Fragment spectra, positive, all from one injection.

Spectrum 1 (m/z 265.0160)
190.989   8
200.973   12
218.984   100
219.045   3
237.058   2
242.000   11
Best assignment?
Reads as metal adduct ion. Confidence 0.66. RT 0.6 min.

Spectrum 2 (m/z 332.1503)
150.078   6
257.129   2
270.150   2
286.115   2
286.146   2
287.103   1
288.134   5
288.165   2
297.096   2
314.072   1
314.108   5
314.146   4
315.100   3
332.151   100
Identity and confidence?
By mass alone: 150.078 C6H8N5+. Formula: undetermined. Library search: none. RT 1.9 min.

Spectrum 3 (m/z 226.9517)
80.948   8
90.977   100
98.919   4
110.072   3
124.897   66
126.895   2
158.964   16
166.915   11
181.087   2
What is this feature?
Reads as inorganic or metal-containing ion. Confidence 0.65. RT 0.6 min.

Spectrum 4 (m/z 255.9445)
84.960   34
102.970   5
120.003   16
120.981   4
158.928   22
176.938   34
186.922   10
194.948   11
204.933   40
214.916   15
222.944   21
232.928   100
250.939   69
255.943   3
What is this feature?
Reads as inorganic or metal-containing ion. Confidence 0.80. RT 0.6 min.

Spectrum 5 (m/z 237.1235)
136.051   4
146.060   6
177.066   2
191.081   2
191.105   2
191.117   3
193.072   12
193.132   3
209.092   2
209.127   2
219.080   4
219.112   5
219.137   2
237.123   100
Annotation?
Best ion formula, uncertain: C12H17N2O3+. This scan alone may not settle the call. RT 1.2 min.

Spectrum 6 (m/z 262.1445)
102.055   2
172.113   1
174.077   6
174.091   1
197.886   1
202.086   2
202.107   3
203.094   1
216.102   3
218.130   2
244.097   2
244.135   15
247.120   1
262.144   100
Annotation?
Mass differences fit H2O to 244.135, C2H6O to 216.102. By mass alone: 172.113 C12H14N+, 102.055 C4H8NO2+. Formula: undetermined. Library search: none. RT 0.7 min.

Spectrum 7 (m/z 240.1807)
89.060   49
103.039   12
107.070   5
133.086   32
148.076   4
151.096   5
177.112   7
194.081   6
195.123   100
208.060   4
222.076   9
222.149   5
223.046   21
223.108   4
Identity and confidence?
Best ion formula, uncertain: C10H26NO5+. This scan alone may not settle the call. Confidence 0.70. RT 1.8 min.
Candidates for C10H22O5 [M+NH4]+, with the chance of each: 3,6,9,12-Tetraoxatetradecan-1-ol, CCOCCOCCOCCOCCO: 0.10 | none of these: 0.90
Fragment ions: 89.060 C4H9O2+ | 103.039 C4H7O3+ | 107.070 C4H11O3+ | 151.096 C6H15O4+ loss of C4H11NO | 177.112 C8H17O4+ loss of C2H9NO | 195.123 C8H19O5+ loss of C2H7N

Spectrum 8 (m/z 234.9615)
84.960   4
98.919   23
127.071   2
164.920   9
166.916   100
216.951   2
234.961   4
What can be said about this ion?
Reads as inorganic or metal-containing ion. Confidence 0.80. RT 0.6 min.

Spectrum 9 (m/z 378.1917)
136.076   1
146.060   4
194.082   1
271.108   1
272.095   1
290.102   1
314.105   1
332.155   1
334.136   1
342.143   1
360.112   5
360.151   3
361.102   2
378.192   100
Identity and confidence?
Best ion formula, uncertain: C20H28NO6+. This scan alone may not settle the call. RT 1.5 min.

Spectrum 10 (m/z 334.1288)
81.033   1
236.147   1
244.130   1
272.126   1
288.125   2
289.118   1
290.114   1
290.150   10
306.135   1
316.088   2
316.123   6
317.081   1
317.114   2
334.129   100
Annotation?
Best ion formula, uncertain: C17H20NO6+. RT 1.2 min.

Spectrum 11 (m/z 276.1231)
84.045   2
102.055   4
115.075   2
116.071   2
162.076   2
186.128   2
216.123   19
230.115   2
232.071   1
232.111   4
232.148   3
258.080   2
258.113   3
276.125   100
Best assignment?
Mass differences fit H2O to 258.113. Candidate ion formulas, none certain: C15H18NO4+, score 0.91. If right, neutral C15H17NO4, [M+H]+. Assuming C15H18NO4+: main product ions: 258.113 C15H16NO3+, 186.128 C13H16N+, 162.076 C6H12NO4+, 116.071 C5H10NO2+, 115.075 C6H11O2+, 102.055 C4H8NO2+, 84.045 C4H6NO+. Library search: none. RT 1.1 min.

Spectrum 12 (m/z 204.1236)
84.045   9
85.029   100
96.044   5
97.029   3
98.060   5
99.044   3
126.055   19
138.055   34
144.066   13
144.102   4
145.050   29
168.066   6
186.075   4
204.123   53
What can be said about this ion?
Tentatively Acetylcarnitine, CC(=O)OC(CC(=O)O)C[N+](C)(C)C or a related isomer (C9H18NO4, [M]+). Confidence 0.57. RT 0.9 min.
Candidates for C9H18NO4 [M+H]+, with the chance of each: Acetylcarnitine, CC(=O)OC(CC(=O)O)C[N+](C)(C)C: 0.30 | none of these: 0.70
Fragment ions: 84.045 C4H6NO+ | 85.029 C4H5O2+ | 96.044 C5H6NO+ | 98.060 C5H8NO+ | 126.055 C6H8NO2+ loss of C3H10O2 | 138.055 C7H8NO2+ loss of C2H10O2 | 144.066 C6H10NO3+ loss of C3H8O | 144.102 C7H14NO2+ loss of C2H4O2 | 145.050 C6H9O4+ loss of C3H9N | 204.123 C9H18NO4+ (precursor)

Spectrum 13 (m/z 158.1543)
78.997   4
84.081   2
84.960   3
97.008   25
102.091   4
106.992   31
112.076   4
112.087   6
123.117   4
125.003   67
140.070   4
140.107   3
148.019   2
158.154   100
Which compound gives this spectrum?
Best ion formula, uncertain: C9H20NO+. RT 0.9 min.

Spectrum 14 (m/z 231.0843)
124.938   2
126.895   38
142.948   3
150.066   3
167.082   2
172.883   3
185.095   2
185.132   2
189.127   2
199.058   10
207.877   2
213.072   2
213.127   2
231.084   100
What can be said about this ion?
Best ion formula, uncertain: C8H16NaO6+. This spectrum alone may not be enough to confirm it. RT 0.7 min.

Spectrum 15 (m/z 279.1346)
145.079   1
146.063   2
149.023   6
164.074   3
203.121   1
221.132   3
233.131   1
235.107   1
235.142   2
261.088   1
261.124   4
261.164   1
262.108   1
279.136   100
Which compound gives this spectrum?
Mass differences fit NH3 to 262.108, H2O to 261.124. Formula: undetermined. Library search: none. RT 0.7 min.

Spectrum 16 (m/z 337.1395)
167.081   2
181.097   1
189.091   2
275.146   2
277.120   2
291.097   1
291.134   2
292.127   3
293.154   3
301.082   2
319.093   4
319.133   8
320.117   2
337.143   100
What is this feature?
Mass differences fit CH2O2 to 291.134, C2H6O to 291.097. By mass alone: 167.081 C8H11N2O2+. Formula: undetermined. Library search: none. RT 1.4 min.

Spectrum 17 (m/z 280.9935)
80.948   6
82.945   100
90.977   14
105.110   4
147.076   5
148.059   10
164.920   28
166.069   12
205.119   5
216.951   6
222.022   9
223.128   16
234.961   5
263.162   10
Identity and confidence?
Reads as inorganic or metal-containing ion. This scan alone may not settle the call. Confidence 0.78. RT 0.6 min.

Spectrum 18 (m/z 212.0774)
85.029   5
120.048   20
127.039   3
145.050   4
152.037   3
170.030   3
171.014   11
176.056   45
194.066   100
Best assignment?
Mass differences fit H2O to 194.066, 2 H2O to 176.056. Candidate ion formulas, none certain: C7H18NO2S2+, score 0.29. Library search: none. RT 0.9 min.

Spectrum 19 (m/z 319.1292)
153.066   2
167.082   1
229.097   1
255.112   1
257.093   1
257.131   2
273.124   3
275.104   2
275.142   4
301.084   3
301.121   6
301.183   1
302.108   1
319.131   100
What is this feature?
Mass differences fit CH2O2 to 273.124, CH2O2 + H2O to 255.112. By mass alone: 167.082 C8H11N2O2+, 153.066 C7H9N2O2+. Formula: undetermined. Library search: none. RT 1.7 min.

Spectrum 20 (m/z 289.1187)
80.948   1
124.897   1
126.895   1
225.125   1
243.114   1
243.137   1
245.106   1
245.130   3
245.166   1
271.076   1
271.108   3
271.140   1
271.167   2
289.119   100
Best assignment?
Best ion formula, uncertain: C15H17N2O4+. RT 0.7 min.

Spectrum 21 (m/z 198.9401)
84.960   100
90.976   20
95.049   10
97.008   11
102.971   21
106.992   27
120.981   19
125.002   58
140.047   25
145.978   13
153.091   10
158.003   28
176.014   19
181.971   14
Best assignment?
Reads as inorganic or metal-containing ion. Confidence 0.80. RT 0.6 min.

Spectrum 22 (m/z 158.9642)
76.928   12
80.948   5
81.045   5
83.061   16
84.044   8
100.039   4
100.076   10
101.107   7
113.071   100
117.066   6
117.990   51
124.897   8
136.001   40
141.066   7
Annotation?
Reads as inorganic or metal-containing ion. This scan alone may not settle the call. Confidence 0.77. RT 0.6 min.

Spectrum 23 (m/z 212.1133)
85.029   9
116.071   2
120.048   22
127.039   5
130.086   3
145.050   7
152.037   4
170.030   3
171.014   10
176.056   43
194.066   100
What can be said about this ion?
Ion formula C7H18NO6+; adduct and structure open. This scan alone may not settle the call. Much of the strong signal is not assigned to this ion. RT 0.9 min.

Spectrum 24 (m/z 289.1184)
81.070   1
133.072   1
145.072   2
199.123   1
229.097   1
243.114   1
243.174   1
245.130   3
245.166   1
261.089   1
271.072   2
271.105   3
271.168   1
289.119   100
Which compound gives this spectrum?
Likely formula C15H16N2O4 ([M+H]+, ion C15H17N2O4+). RT 1.3 min.

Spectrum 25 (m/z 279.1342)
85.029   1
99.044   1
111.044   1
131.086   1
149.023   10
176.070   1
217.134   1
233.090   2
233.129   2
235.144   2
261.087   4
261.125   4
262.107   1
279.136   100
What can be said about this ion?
Mass differences fit NH3 to 262.107, CO2 to 235.144, CH2O2 to 233.129. By mass alone: 131.086 C10H11+, 111.044 C6H7O2+, 99.044 C5H7O2+, 85.029 C4H5O2+. Formula: undetermined. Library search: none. RT 1.2 min.

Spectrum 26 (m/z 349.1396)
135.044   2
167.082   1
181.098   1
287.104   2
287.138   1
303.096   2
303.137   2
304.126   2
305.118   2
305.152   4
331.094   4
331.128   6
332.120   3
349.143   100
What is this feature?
Mass differences fit H2O to 331.128. By mass alone: 167.082 C8H11N2O2+. Formula: undetermined. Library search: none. RT 1.2 min.

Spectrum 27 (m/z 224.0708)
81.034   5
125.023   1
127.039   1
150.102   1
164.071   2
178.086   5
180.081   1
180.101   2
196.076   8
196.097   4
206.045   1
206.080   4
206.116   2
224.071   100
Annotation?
Likely formula C14H9NO2 ([M+H]+, ion C14H10NO2+). RT 1.8 min.

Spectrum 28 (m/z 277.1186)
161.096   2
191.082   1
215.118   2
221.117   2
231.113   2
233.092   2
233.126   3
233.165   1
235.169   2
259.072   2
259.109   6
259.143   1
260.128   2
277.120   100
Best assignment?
Mass differences fit H2O to 259.109, CH2O2 to 231.113. Formula: undetermined. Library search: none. RT 1.7 min.

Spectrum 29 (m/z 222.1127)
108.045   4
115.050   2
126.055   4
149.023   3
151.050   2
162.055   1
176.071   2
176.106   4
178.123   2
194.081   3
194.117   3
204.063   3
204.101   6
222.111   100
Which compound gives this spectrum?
Likely formula C12H15NO3 ([M+H]+, ion C12H16NO3+). Confidence 0.76. RT 1.4 min.
Fragment ions: 108.045 C6H6NO+ | 126.055 C6H8NO2+ loss of C6H8O | 149.023 C8H5O3+ loss of C4H11N | 162.055 C9H8NO2+ loss of C3H8O | 176.071 C10H10NO2+ loss of C2H6O | 178.123 C11H16NO+ loss of CO2 | 194.081 C10H12NO3+ loss of C2H4 | 194.117 C11H16NO2+ loss of CO | 222.111 C12H16NO3+ (precursor)

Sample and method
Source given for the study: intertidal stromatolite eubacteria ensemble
MS platform: Q Exactive
Study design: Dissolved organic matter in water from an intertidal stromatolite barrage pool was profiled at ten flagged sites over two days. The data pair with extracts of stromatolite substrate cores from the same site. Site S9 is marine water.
Sample: method: C18 reverse phase, positive ESI, Q Exactive; site: S1; setting: stromatolite barrage pool; material: pool water (dissolved organic matter); extract: methanol (100%)
Dataset: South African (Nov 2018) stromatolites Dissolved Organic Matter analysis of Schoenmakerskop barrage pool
